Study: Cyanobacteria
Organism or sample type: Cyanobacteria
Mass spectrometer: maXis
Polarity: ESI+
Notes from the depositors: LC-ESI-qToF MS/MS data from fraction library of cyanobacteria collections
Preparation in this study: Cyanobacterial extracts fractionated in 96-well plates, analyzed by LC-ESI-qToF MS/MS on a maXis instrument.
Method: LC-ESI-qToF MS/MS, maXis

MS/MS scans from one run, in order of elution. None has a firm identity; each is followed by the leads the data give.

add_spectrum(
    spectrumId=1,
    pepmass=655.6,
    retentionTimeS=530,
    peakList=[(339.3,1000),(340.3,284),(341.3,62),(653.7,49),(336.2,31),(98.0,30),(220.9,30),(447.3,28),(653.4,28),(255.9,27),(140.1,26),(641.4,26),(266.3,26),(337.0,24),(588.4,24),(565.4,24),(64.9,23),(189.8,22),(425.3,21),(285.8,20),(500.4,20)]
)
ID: Tentative composition C43H75O4+.

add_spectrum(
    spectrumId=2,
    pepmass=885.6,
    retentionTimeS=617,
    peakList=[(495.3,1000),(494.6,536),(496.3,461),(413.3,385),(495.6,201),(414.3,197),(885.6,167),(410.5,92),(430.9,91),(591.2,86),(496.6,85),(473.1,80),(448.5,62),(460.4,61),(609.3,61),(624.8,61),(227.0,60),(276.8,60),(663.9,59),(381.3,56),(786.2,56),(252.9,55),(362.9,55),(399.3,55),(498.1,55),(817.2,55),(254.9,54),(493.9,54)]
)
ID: Tentative composition C55H73N4O6+. This ion alone may not settle the call. Confidence 0.62.

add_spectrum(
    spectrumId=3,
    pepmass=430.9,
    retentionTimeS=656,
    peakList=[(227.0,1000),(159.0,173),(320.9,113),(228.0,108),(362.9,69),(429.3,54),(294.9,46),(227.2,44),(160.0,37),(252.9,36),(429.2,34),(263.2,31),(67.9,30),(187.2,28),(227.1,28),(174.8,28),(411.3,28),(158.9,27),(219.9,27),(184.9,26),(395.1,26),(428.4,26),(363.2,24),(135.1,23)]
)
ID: Reads as inorganic or metal-containing ion. Confidence 0.80.

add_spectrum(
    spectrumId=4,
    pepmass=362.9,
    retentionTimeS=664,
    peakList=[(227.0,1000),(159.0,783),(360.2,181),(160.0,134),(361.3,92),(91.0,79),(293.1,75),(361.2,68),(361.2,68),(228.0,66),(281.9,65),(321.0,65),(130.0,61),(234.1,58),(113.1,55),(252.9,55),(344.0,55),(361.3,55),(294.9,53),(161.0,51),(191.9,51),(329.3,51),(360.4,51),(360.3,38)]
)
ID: Reads as inorganic or metal-containing ion. Confidence 0.80.

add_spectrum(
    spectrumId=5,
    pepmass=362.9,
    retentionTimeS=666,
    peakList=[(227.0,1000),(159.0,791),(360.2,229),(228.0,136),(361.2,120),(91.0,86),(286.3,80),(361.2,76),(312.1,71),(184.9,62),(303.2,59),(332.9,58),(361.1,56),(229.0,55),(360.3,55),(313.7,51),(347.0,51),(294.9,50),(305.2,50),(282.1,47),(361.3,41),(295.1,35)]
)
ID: Reads as inorganic or metal-containing ion. Confidence 0.80.

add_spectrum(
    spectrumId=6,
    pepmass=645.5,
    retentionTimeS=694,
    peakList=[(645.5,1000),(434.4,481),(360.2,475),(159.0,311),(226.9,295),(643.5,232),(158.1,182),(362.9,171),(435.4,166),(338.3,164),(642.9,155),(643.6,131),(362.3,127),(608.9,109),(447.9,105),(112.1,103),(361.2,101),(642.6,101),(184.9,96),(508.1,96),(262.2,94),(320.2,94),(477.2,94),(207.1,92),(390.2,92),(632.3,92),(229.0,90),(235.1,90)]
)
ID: Tentative composition C39H74NaO5+. This ion alone may not settle the call.

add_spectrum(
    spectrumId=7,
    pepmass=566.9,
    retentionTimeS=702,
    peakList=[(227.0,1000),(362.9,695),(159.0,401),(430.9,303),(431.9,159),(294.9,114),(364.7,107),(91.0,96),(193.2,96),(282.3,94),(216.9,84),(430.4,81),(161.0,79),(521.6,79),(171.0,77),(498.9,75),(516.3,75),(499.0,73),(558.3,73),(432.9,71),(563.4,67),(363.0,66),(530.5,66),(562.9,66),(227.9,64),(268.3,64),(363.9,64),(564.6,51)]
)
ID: Reads as inorganic or metal-containing ion. Confidence 0.80.

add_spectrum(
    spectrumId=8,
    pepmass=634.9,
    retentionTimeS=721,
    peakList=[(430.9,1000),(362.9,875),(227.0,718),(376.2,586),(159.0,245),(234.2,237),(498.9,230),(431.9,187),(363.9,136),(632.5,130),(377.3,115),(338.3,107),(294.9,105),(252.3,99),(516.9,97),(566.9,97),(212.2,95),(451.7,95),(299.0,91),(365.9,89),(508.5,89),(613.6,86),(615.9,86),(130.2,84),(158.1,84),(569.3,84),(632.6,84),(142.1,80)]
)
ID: Reads as inorganic or metal-containing ion. A better scan would help confirm this. Confidence 0.76.

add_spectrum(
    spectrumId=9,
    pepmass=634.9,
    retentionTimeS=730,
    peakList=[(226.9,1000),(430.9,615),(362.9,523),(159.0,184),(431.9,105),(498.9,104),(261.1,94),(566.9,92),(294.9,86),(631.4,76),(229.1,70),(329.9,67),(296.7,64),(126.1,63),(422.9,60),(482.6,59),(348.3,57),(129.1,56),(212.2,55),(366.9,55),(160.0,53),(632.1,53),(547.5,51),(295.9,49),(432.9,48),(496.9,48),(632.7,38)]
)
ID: Reads as inorganic or metal-containing ion. Confidence 0.80.

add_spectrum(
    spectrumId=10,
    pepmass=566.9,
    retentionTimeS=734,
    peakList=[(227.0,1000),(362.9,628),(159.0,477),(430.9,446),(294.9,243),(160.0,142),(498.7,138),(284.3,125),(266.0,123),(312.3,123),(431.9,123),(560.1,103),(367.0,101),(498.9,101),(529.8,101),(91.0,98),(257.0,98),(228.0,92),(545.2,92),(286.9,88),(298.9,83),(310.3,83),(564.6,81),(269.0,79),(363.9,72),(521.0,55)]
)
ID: Reads as inorganic or metal-containing ion. Confidence 0.80.

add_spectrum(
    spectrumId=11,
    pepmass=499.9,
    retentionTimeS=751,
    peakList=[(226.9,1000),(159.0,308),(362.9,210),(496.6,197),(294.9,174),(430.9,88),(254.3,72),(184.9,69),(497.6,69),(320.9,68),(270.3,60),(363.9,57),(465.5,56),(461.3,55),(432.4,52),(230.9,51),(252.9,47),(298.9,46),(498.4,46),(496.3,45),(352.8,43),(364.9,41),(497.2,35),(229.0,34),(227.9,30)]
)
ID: Reads as inorganic or metal-containing ion. Confidence 0.80.
